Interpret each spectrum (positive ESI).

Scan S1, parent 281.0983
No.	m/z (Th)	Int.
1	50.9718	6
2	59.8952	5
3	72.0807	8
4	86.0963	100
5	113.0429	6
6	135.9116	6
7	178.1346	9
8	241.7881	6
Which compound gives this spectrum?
Low-mass fragments fit 72.0807 C4H10N+. Formula: undetermined. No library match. Retention time: 218 s. Energy setting: 50.

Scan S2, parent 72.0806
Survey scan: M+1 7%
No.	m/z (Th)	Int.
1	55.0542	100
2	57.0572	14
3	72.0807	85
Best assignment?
Composition C4H10N+; not identified further. Possibly formed in the source. Retention time: 219 s. Energy setting: 50.
Annotated peaks: 55.0542 C4H7+ loss of NH3; 72.0807 C4H10N+ precursor

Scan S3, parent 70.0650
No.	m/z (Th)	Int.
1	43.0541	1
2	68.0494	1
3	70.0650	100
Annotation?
Composition C4H8N+; not identified further. Retention time: 219 s. Energy setting: 50.
Annotated peaks: 43.0541 C3H7+ loss of HCN; 70.0650 C4H8N+ precursor

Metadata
Organism: Escherichia coli
Instrument: Thermo Orbitrap Exploris 240
Sample: time: 2 h; dose: 4x MIC; strain: clinical isolate; material: culture supernatant
Project: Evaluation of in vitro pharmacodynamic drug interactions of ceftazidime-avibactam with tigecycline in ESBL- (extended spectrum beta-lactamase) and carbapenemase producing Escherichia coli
